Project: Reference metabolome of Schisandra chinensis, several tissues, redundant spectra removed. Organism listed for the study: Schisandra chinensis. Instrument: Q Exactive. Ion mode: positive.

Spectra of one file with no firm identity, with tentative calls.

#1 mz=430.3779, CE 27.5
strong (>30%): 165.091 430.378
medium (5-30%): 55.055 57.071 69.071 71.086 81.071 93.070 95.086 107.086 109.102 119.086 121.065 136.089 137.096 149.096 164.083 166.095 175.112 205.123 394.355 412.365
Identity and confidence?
By mass alone: 149.096 C10H13O+, 137.096 C9H13O+, 121.065 C8H9O+, 119.086 C9H11+, 109.102 C8H13+, 107.086 C8H11+, 95.086 C7H11+, 93.070 C7H9+. No confident formula. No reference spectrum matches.

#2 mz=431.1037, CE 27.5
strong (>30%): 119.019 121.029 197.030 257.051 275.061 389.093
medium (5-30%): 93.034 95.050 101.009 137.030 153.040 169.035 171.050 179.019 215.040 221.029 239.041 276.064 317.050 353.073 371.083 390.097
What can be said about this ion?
Neutral losses: C2H2O to 389.093, C2H4O2 to 371.083. Candidate ion formulas, none certain: C14H23O15+, score 0.74. If C14H23O15+: fragment formulas: 389.093 C12H21O14+, 371.083 C12H19O13+, 353.073 C12H17O12+, 317.050 C12H13O10+, 275.061 C7H15O11+, 257.051 C7H13O10+, 239.041 C7H11O9+, 221.029 C7H9O8+, 215.040 C5H11O9+, 197.030 C5H9O8+, 179.019 C5H7O7+, 171.050 C4H11O7+, 169.035 C4H9O7+, 153.040 C4H9O6+, 121.029 C7H5O2+, 95.050 C6H7O+, 93.034 C6H5O+. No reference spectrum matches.

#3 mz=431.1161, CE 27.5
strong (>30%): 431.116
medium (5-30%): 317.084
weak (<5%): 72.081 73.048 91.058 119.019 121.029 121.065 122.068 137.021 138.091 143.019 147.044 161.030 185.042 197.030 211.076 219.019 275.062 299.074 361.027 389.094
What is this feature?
Ion formula probably C16H24NaO12+. Estimated probability 0.90.
Peaks: m/z 121.029 C7H5O2+; m/z 121.065 C8H9O+; m/z 137.021 C5H6NaO3+; m/z 143.019 C2H7O7+; m/z 147.044 C9H7O2+; m/z 185.042 C6H10NaO5+; m/z 197.030 C5H9O8+; m/z 211.076 C14H11O2+; m/z 275.062 C7H15O11+ (C9H9NaO lost); m/z 299.074 C11H16NaO8+ (C5H8O4 lost); m/z 317.084 C11H18NaO9+ (C5H6O3 lost); m/z 431.116 C16H24NaO12+ (precursor)

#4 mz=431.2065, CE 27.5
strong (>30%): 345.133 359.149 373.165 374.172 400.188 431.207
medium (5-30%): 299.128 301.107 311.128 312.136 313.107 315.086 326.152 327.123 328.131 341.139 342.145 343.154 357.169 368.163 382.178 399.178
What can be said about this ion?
Tentatively CC=Cc1cc(OC)c(OC)c(OC)c1-c1c(CC(C)=O)cc(OC)c(OC)c1OC or a related isomer (C24H30O7, [M+H]+). Estimated probability 0.51.
Candidates for C24H30O7 [M+H]+, with the chance of each: CC=Cc1cc(OC)c(OC)c(OC)c1-c1c(CC(C)=O)cc(OC)c(OC)c1OC: 39%; Schisanlignone A, COc1cc2c(c(OC)c1OC)-c1c(cc(OC)c(OC)c1OC)C(=O)C(C)C(C)C2: 4%; something else: 57%
Peaks: m/z 299.128 C18H19O4+ (C6H12O3 lost); m/z 301.107 C17H17O5+ (C7H14O2 lost); m/z 311.128 C19H19O4+ (C5H12O3 lost); m/z 312.136 C19H20O4+•; m/z 313.107 C18H17O5+ (C6H14O2 lost); m/z 315.086 C17H15O6+ (C7H16O lost); m/z 326.152 C20H22O4+•; m/z 327.123 C19H19O5+ (C5H12O2 lost); m/z 328.131 C19H20O5+•; m/z 341.139 C20H21O5+ (C4H10O2 lost); m/z 343.154 C20H23O5+ (C4H8O2 lost); m/z 345.133 C19H21O6+ (C5H10O lost); m/z 357.169 C21H25O5+ (C3H6O2 lost); m/z 359.149 C20H23O6+ (C4H8O lost); m/z 368.163 C22H24O5+•; m/z 373.165 C21H25O6+ (C3H6O lost); m/z 374.172 C21H26O6+•; m/z 382.178 C23H26O5+•; m/z 400.188 C23H28O6+•; m/z 431.207 C24H31O7+ (precursor)

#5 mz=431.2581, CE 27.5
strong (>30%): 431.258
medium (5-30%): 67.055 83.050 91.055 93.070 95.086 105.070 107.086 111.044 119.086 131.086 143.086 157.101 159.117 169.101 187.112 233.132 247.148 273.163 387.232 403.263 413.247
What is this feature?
Ion formula probably C29H35O3+. Estimated probability 0.67.
Peaks: m/z 67.055 C5H7+; m/z 83.050 C5H7O+; m/z 91.055 C7H7+; m/z 93.070 C7H9+; m/z 95.086 C7H11+; m/z 105.070 C8H9+; m/z 107.086 C8H11+; m/z 111.044 C6H7O2+; m/z 119.086 C9H11+; m/z 131.086 C10H11+; m/z 143.086 C11H11+; m/z 157.101 C12H13+; m/z 159.117 C12H15+; m/z 169.101 C13H13+; m/z 187.112 C13H15O+; m/z 233.132 C18H17+ (C11H18O3 lost); m/z 247.148 C19H19+ (C10H16O3 lost); m/z 273.163 C21H21+ (C8H14O3 lost); m/z 387.232 C27H31O2+ (C2H4O lost); m/z 403.263 C28H35O2+ (CO lost); m/z 413.247 C29H33O2+ (H2O lost); m/z 431.258 C29H35O3+ (precursor)

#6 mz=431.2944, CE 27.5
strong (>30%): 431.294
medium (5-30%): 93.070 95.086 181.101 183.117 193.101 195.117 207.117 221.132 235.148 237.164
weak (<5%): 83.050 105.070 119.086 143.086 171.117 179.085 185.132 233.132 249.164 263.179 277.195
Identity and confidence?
Ion formula probably C30H39O2+. Estimated probability 0.55.
Peaks: m/z 83.050 C5H7O+; m/z 93.070 C7H9+; m/z 95.086 C7H11+; m/z 105.070 C8H9+; m/z 119.086 C9H11+; m/z 143.086 C11H11+; m/z 171.117 C13H15+; m/z 179.085 C14H11+; m/z 181.101 C14H13+; m/z 183.117 C14H15+; m/z 185.132 C14H17+; m/z 193.101 C15H13+; m/z 195.117 C15H15+; m/z 207.117 C16H15+; m/z 221.132 C17H17+; m/z 233.132 C18H17+ (C12H22O2 lost); m/z 235.148 C18H19+ (C12H20O2 lost); m/z 237.164 C18H21+ (C12H18O2 lost); m/z 249.164 C19H21+ (C11H18O2 lost); m/z 263.179 C20H23+ (C10H16O2 lost); m/z 277.195 C21H25+ (C9H14O2 lost); m/z 431.294 C30H39O2+ (precursor)

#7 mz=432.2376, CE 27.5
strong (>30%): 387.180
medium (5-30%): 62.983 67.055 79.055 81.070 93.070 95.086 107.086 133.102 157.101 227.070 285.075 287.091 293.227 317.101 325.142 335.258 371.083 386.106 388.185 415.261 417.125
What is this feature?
Neutral losses: C2H7N to 387.180. By mass alone: 157.101 C12H13+, 133.102 C10H13+, 107.086 C8H11+, 95.086 C7H11+, 93.070 C7H9+, 81.070 C6H9+. Candidate ion formulas, none certain: C24H34NO6+, score 0.36. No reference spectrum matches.

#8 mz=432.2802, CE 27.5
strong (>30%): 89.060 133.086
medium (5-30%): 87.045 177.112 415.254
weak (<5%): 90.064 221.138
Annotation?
[M+NH4]+ of C18H38O10, probably Nonaethylene glycol, OCCOCCOCCOCCOCCOCCOCCOCCOCCO. Likely class: Organooxygen compounds. Estimated probability 0.88.
Candidates for C18H38O10 [M+NH4]+, with the chance of each: Nonaethylene glycol, OCCOCCOCCOCCOCCOCCOCCOCCOCCO: 88%; something else: 12%
Peaks: m/z 87.045 C4H7O2+; m/z 89.060 C4H9O2+; m/z 133.086 C6H13O3+; m/z 177.112 C8H17O4+; m/z 415.254 C18H39O10+ (NH3 lost)

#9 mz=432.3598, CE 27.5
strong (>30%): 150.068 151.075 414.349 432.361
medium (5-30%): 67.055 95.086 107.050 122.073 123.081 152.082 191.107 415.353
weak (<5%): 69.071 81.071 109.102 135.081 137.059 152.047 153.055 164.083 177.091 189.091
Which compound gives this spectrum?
Neutral losses: H2O to 414.349. By mass alone: 152.082 C7H10N3O+, 123.081 C8H11O+, 107.050 C7H7O+, 95.086 C7H11+. Candidate ion formulas, none certain: C24H51NO3P+, score 0.17; C26H46N3O2+, score 0.14. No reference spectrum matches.

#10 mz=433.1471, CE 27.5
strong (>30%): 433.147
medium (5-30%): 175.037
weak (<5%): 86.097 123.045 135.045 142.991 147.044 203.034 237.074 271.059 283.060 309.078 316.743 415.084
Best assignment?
By mass alone: 123.045 C7H7O2+, 86.097 C5H12N+. No confident formula. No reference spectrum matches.

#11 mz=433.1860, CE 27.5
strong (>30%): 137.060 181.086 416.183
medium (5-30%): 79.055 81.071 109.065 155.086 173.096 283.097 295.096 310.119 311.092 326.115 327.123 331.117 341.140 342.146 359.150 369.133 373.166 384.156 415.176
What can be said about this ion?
Ion C23H29O8+, likely [M+H]+ of C23H28O8; structure open. Estimated probability 0.84.
Peaks: m/z 79.055 C6H7+; m/z 81.071 C6H9+; m/z 109.065 C7H9O+; m/z 137.060 C8H9O2+; m/z 155.086 C12H11+; m/z 173.096 C12H13O+; m/z 181.086 C10H13O3+; m/z 283.097 C17H15O4+ (C6H14O4 lost); m/z 326.115 C19H18O5+•; m/z 327.123 C19H19O5+ (C4H10O3 lost); m/z 341.140 C20H21O5+ (C3H8O3 lost); m/z 342.146 C20H22O5+•; m/z 359.150 C20H23O6+ (C3H6O2 lost); m/z 369.133 C21H21O6+ (C2H8O2 lost); m/z 373.166 C21H25O6+ (C2H4O2 lost); m/z 384.156 C22H24O6+•; m/z 415.176 C23H27O7+ (H2O lost); m/z 416.183 C23H28O7+•

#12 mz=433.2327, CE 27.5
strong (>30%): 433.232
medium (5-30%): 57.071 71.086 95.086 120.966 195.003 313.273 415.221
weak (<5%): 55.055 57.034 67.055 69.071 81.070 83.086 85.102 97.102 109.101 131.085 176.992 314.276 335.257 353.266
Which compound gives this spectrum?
Ion formula C19H39NaO7P+; adduct and structure open.

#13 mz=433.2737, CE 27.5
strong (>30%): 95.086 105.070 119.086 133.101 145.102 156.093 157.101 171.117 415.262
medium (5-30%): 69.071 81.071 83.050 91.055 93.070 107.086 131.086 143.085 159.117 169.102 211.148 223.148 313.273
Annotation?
Ion formula probably C29H37O3+. Estimated probability 0.79.
Peaks: m/z 69.071 C5H9+; m/z 81.071 C6H9+; m/z 83.050 C5H7O+; m/z 91.055 C7H7+; m/z 93.070 C7H9+; m/z 95.086 C7H11+; m/z 105.070 C8H9+; m/z 107.086 C8H11+; m/z 119.086 C9H11+; m/z 131.086 C10H11+; m/z 133.101 C10H13+; m/z 143.085 C11H11+; m/z 145.102 C11H13+; m/z 156.093 C12H12+•; m/z 157.101 C12H13+; m/z 159.117 C12H15+; m/z 169.102 C13H13+; m/z 171.117 C13H15+; m/z 211.148 C16H19+; m/z 223.148 C17H19+

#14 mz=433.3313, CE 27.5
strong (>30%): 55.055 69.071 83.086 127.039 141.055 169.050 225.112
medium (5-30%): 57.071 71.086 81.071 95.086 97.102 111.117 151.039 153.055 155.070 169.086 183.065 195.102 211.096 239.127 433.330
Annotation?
Ion formula probably C27H45O4+. Estimated probability 0.67.
Peaks: m/z 55.055 C4H7+; m/z 57.071 C4H9+; m/z 69.071 C5H9+; m/z 71.086 C5H11+; m/z 81.071 C6H9+; m/z 83.086 C6H11+; m/z 95.086 C7H11+; m/z 97.102 C7H13+; m/z 111.117 C8H15+; m/z 127.039 C6H7O3+; m/z 141.055 C7H9O3+; m/z 151.039 C8H7O3+; m/z 153.055 C8H9O3+; m/z 155.070 C8H11O3+; m/z 169.050 C8H9O4+; m/z 169.086 C9H13O3+; m/z 183.065 C9H11O4+; m/z 195.102 C11H15O3+; m/z 211.096 C11H15O4+; m/z 225.112 C12H17O4+; m/z 239.127 C13H19O4+ (C14H26 lost); m/z 433.330 C27H45O4+ (precursor)

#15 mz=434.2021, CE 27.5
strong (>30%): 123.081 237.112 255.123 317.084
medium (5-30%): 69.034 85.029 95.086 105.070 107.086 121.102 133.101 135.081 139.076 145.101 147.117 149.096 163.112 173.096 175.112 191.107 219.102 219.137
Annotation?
Ion C19H32NO10+, likely [M+NH4]+ of C19H28O10; structure open. Estimated probability 0.78.
Peaks: m/z 69.034 C4H5O+; m/z 85.029 C4H5O2+; m/z 95.086 C7H11+; m/z 105.070 C8H9+; m/z 107.086 C8H11+; m/z 121.102 C9H13+; m/z 123.081 C8H11O+; m/z 133.101 C10H13+; m/z 135.081 C9H11O+; m/z 139.076 C8H11O2+; m/z 145.101 C11H13+; m/z 147.117 C11H15+; m/z 149.096 C10H13O+; m/z 163.112 C11H15O+; m/z 173.096 C12H13O+; m/z 175.112 C12H15O+; m/z 191.107 C12H15O2+; m/z 219.102 C13H15O3+; m/z 237.112 C13H17O4+ (C6H15NO6 lost); m/z 255.123 C13H19O5+ (C6H13NO5 lost)

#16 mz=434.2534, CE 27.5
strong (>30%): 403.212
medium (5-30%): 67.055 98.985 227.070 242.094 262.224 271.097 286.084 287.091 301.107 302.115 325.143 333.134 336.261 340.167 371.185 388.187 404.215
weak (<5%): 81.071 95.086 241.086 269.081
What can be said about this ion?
Tentatively schisandrin A, COc1cc2c(c(OC)c1OC)-c1c(cc(OC)c(OC)c1OC)CC(C)C(C)C2 (C24H32O6, [M+NH4]+). Estimated probability 0.57.
Candidates for C24H32O6 [M+NH4]+, with the chance of each: schisandrin A, COc1cc2c(c(OC)c1OC)-c1c(cc(OC)c(OC)c1OC)CC(C)C(C)C2: 57%; something else: 43%
Peaks: m/z 67.055 C5H7+; m/z 81.071 C6H9+; m/z 95.086 C7H11+; m/z 227.070 C14H11O3+; m/z 302.115 C17H18O5+•; m/z 333.134 C18H21O6+ (C6H15N lost); m/z 340.167 C21H24O4+•; m/z 371.185 C22H27O5+ (C2H9NO lost); m/z 403.212 C23H31O6+ (CH5N lost)

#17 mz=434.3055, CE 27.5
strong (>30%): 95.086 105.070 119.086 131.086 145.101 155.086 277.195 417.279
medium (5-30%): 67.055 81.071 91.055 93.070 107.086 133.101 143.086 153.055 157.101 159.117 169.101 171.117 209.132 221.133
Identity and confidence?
Neutral losses: NH3 to 417.279. Candidate ion formulas, none certain: C29H40NO2+, score 0.88. If C29H40NO2+: assigned ions: 417.279 C29H37O2+, 277.195 C21H25+, 221.133 C17H17+, 209.132 C16H17+, 171.117 C13H15+, 169.101 C13H13+, 159.117 C12H15+, 157.101 C12H13+, 155.086 C12H11+, 145.101 C11H13+, 143.086 C11H11+, 133.101 C10H13+, 131.086 C10H11+, 119.086 C9H11+, 107.086 C8H11+, 105.070 C8H9+, 95.086 C7H11+, 93.070 C7H9+, 91.055 C7H7+, 81.071 C6H9+, 67.055 C5H7+. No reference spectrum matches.

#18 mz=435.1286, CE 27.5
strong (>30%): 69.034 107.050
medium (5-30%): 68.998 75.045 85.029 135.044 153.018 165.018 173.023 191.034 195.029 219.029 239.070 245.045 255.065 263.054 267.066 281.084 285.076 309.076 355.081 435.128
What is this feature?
Tentatively Engeletin, CC1OC(OC2C(=O)c3c(O)cc(O)cc3OC2c2ccc(O)cc2)C(O)C(O)C1O or a related isomer (C21H22O10, [M+H]+). Likely class: Flavonoids. Estimated probability 0.52.
Candidates for C21H22O10 [M+H]+, with the chance of each: Engeletin, CC1OC(OC2C(=O)c3c(O)cc(O)cc3OC2c2ccc(O)cc2)C(O)C(O)C1O: 13%; something else: 87%
Peaks: m/z 69.034 C4H5O+; m/z 75.045 C3H7O2+; m/z 85.029 C4H5O2+; m/z 107.050 C7H7O+; m/z 135.044 C8H7O2+; m/z 153.018 C7H5O4+; m/z 165.018 C8H5O4+; m/z 191.034 C10H7O4+; m/z 195.029 C9H7O5+; m/z 219.029 C11H7O5+; m/z 239.070 C15H11O3+ (C6H12O7 lost); m/z 245.045 C13H9O5+ (C8H14O5 lost); m/z 255.065 C15H11O4+ (C6H12O6 lost); m/z 267.066 C16H11O4+ (C5H12O6 lost); m/z 285.076 C16H13O5+ (C5H10O5 lost); m/z 309.076 C18H13O5+ (C3H10O5 lost); m/z 355.081 C19H15O7+ (C2H8O3 lost); m/z 435.128 C21H23O10+ (precursor)

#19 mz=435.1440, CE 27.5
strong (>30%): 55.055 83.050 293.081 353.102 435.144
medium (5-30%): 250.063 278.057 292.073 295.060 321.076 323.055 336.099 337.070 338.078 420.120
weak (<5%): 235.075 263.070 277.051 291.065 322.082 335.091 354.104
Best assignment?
Ion formula probably C25H23O7+. Estimated probability 0.81.
Peaks: m/z 55.055 C4H7+; m/z 83.050 C5H7O+; m/z 235.075 C16H11O2+; m/z 250.063 C16H10O3+•; m/z 278.057 C17H10O4+•; m/z 291.065 C18H11O4+ (C7H12O3 lost); m/z 293.081 C18H13O4+ (C7H10O3 lost); m/z 295.060 C17H11O5+ (C8H12O2 lost); m/z 321.076 C19H13O5+ (C6H10O2 lost); m/z 323.055 C18H11O6+ (C7H12O lost); m/z 336.099 C20H16O5+•; m/z 353.102 C20H17O6+ (C5H6O lost); m/z 420.120 C24H20O7+•; m/z 435.144 C25H23O7+ (precursor)

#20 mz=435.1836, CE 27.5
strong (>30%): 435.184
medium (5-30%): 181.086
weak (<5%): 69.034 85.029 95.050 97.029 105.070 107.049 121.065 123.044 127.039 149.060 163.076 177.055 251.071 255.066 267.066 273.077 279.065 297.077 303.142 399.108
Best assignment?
Neutral losses: C5H8O4 to 303.142. By mass alone: 127.039 C6H7O3+, 123.044 C7H7O2+, 121.065 C8H9O+, 107.049 C7H7O+, 105.070 C8H9+, 95.050 C6H7O+, 85.029 C4H5O2+. Candidate ion formulas, none certain: C23H31O6S+, score 0.20. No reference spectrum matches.

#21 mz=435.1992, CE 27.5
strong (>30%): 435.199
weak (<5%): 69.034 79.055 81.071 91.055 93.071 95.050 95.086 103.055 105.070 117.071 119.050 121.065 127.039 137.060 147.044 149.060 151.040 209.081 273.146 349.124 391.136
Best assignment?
Ion C21H32NaO8+, likely [M+Na]+ of C21H32O8; structure open. Estimated probability 0.99.
Peaks: m/z 69.034 C4H5O+; m/z 79.055 C6H7+; m/z 81.071 C6H9+; m/z 91.055 C7H7+; m/z 93.071 C7H9+; m/z 95.050 C6H7O+; m/z 95.086 C7H11+; m/z 103.055 C8H7+; m/z 105.070 C8H9+; m/z 117.071 C9H9+; m/z 119.050 C8H7O+; m/z 121.065 C8H9O+; m/z 127.039 C6H7O3+; m/z 137.060 C8H9O2+; m/z 147.044 C9H7O2+; m/z 149.060 C9H9O2+; m/z 151.040 C8H7O3+; m/z 209.081 C11H13O4+; m/z 273.146 C15H22NaO3+ (C6H10O5 lost); m/z 435.199 C21H32NaO8+ (precursor)

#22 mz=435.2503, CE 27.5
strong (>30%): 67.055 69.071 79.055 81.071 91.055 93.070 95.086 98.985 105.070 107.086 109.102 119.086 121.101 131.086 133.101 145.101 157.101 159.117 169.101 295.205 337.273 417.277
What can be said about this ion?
Neutral losses: H3PO4 to 337.273. By mass alone: 169.101 C13H13+, 159.117 C12H15+, 157.101 C12H13+, 145.101 C11H13+, 133.101 C10H13+, 131.086 C10H11+, 121.101 C9H13+, 119.086 C9H11+, 109.102 C8H13+, 107.086 C8H11+, 105.070 C8H9+, 95.086 C7H11+, 93.070 C7H9+, 91.055 C7H7+, 79.055 C6H7+. No confident formula. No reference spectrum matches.
